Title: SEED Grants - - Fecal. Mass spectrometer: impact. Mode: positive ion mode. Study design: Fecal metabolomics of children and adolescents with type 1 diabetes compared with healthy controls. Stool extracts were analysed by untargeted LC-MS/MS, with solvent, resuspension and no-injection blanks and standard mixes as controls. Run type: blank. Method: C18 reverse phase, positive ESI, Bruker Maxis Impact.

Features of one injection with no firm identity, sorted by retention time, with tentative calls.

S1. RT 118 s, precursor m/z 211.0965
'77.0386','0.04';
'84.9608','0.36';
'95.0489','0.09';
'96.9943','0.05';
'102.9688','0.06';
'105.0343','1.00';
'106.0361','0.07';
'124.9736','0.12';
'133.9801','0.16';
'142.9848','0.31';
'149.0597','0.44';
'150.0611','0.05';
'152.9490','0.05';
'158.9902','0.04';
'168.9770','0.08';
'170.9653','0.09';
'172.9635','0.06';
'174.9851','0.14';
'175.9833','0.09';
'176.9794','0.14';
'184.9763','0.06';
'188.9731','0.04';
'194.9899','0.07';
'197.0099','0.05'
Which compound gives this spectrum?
[M+H]+ of C11H14O4, probably 2-(2-Hydroxyethoxy)ethyl benzoate, O=C(OCCOCCO)c1ccccc1. Class: Benzene and substituted derivatives. Confidence 0.72.
Possible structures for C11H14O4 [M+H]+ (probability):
- 72% 2-(2-Hydroxyethoxy)ethyl benzoate, O=C(OCCOCCO)c1ccccc1
- 28% other
Assigned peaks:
- m/z 149.0597 C9H9O2+ (piece *CCOC(=O)c1ccccc1)
- m/z 105.0343 C7H5O+ benzoyl
- m/z 95.0489 C6H7O+
- m/z 77.0386 C6H5+ phenyl

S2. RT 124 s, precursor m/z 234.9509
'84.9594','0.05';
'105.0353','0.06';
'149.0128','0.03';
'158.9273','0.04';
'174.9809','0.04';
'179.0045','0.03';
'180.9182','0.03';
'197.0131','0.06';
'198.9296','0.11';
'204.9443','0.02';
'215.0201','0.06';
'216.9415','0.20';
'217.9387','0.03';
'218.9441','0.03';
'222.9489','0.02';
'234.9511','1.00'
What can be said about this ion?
Probably not a sample metabolite as such: iron adduct ion, FeC9H7O2S+. Confidence 0.65.

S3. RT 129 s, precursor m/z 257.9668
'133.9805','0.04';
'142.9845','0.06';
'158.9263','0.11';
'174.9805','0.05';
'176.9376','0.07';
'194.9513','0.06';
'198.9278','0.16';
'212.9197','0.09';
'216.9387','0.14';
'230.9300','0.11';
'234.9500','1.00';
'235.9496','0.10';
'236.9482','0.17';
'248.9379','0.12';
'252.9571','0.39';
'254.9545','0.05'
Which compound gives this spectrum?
Reads as inorganic or metal-containing ion. Confidence 0.80.

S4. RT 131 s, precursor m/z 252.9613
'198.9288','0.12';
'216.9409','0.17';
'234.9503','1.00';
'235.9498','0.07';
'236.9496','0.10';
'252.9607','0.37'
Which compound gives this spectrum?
Reads as inorganic or metal-containing ion. Confidence 0.80.

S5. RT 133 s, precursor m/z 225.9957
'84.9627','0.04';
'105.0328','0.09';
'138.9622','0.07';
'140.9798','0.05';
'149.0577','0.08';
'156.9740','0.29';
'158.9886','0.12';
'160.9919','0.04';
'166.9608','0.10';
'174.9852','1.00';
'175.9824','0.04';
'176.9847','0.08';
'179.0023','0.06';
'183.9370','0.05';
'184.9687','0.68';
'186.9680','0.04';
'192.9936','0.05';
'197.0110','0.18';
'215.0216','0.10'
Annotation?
Reads as inorganic or metal-containing ion. Confidence 0.80.

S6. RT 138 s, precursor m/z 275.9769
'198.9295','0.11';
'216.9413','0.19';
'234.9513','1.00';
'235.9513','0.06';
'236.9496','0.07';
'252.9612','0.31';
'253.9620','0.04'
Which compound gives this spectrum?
Reads as inorganic or metal-containing ion. Confidence 0.80.

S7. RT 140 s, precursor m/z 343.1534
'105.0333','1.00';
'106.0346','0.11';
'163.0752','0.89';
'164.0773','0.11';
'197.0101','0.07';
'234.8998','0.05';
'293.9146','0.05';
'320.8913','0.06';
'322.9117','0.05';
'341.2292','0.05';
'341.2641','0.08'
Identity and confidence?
Tentatively Di(propylene glycol) dibenzoate, CC(COCC(C)OC(=O)c1ccccc1)OC(=O)c1ccccc1 or a related isomer (C20H22O5, [M+H]+). This scan alone may not settle the call. Confidence 0.67.
Possible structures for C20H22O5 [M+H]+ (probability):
- 42% Di(propylene glycol) dibenzoate, CC(COCC(C)OC(=O)c1ccccc1)OC(=O)c1ccccc1
- 17% 3-(3-benzoyloxypropoxy)propyl benzoate, O=C(OCCCOCCCOC(=O)c1ccccc1)c1ccccc1
- 10% 2-(2-benzoyloxypropoxy)propyl benzoate, CC(COC(=O)c1ccccc1)OCC(C)OC(=O)c1ccccc1
- 8% 3-(2-benzoyloxypropoxy)propyl benzoate, CC(COCCCOC(=O)c1ccccc1)OC(=O)c1ccccc1
- 23% other
Assigned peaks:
- m/z 163.0752 C10H11O2+
- m/z 105.0333 C7H5O+

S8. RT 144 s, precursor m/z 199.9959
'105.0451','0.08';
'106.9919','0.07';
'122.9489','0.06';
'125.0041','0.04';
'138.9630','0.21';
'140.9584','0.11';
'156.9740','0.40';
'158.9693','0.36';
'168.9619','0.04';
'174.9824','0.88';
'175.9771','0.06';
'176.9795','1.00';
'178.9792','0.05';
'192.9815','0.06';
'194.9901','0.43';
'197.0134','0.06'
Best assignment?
Reads as inorganic or metal-containing ion. Confidence 0.80.

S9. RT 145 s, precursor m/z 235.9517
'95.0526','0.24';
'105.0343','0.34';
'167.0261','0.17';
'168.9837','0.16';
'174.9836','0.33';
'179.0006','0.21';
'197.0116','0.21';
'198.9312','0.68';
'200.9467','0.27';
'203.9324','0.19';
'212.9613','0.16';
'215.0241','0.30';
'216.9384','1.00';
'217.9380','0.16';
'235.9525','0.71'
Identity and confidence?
Reads as inorganic or metal-containing ion. Confidence 0.80.

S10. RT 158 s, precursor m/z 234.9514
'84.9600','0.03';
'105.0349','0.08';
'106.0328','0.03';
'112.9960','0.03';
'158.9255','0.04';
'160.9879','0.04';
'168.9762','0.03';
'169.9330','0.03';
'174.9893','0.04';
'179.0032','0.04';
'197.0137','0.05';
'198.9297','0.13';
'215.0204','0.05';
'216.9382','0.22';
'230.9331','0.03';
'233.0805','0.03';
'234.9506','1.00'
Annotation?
Probably not a sample metabolite as such: iron adduct ion, FeC9H7O2S+. Confidence 0.65.

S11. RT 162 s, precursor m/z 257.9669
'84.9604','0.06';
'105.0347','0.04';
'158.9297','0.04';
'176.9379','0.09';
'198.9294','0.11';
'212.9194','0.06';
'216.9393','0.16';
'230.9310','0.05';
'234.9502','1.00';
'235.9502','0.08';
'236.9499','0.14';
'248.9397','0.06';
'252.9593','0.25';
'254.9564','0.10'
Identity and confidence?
Reads as inorganic or metal-containing ion. Confidence 0.80.

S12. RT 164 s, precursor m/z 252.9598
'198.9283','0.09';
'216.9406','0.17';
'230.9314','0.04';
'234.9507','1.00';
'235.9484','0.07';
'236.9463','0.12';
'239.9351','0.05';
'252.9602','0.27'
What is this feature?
Reads as inorganic or metal-containing ion. Confidence 0.80.

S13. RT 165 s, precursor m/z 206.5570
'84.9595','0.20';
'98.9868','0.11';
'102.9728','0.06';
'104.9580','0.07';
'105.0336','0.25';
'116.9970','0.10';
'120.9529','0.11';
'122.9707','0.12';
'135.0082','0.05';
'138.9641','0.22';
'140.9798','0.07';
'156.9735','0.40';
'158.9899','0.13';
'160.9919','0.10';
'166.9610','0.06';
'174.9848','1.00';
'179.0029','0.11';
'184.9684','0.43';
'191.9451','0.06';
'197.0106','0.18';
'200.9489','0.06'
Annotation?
Reads as inorganic or metal-containing ion. Confidence 0.80.

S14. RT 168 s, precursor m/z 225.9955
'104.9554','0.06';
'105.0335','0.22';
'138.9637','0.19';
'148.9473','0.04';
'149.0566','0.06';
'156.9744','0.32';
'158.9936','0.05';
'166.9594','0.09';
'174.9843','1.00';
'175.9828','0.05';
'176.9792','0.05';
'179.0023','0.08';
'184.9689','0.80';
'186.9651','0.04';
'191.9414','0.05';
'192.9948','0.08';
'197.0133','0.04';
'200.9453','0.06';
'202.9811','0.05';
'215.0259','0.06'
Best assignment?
Reads as inorganic or metal-containing ion. Confidence 0.80.

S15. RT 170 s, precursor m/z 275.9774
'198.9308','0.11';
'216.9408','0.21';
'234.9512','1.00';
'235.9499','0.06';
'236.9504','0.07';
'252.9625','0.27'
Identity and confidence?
Reads as inorganic or metal-containing ion. Confidence 0.80.

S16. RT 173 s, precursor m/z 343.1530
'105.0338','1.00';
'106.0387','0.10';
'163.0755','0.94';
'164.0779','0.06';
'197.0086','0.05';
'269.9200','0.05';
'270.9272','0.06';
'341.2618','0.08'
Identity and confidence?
[M+H]+ of C20H22O5; probably Di(propylene glycol) dibenzoate, CC(COCC(C)OC(=O)c1ccccc1)OC(=O)c1ccccc1 or a near isomer. Class: Benzene and substituted derivatives. Confidence 0.82.
Possible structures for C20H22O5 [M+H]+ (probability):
- 46% Di(propylene glycol) dibenzoate, CC(COCC(C)OC(=O)c1ccccc1)OC(=O)c1ccccc1
- 11% 2-(2-benzoyloxypropoxy)propyl benzoate, CC(COC(=O)c1ccccc1)OCC(C)OC(=O)c1ccccc1
- 10% 3-(3-benzoyloxypropoxy)propyl benzoate, O=C(OCCCOCCCOC(=O)c1ccccc1)c1ccccc1
- 9% 2-(1-benzoyloxypropan-2-yloxy)propyl benzoate, CC(COC(=O)c1ccccc1)OC(C)COC(=O)c1ccccc1
- 24% other
Assigned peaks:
- m/z 163.0755 C10H11O2+
- m/z 105.0338 C7H5O+

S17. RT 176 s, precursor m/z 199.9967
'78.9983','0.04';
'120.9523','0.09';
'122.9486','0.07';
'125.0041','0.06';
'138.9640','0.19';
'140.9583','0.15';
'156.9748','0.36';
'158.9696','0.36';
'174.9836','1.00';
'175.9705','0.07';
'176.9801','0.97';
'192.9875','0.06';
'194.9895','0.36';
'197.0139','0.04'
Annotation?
Reads as inorganic or metal-containing ion. Confidence 0.80.

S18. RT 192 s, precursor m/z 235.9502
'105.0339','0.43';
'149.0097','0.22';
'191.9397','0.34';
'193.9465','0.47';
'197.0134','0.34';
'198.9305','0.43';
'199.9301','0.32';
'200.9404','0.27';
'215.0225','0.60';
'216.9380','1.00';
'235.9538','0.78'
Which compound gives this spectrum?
Reads as inorganic or metal-containing ion. This scan alone may not settle the call. Confidence 0.78.

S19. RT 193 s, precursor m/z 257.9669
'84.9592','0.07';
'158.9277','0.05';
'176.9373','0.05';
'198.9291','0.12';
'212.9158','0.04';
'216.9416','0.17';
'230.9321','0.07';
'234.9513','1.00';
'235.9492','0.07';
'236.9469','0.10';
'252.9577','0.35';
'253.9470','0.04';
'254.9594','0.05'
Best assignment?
Reads as inorganic or metal-containing ion. Confidence 0.80.
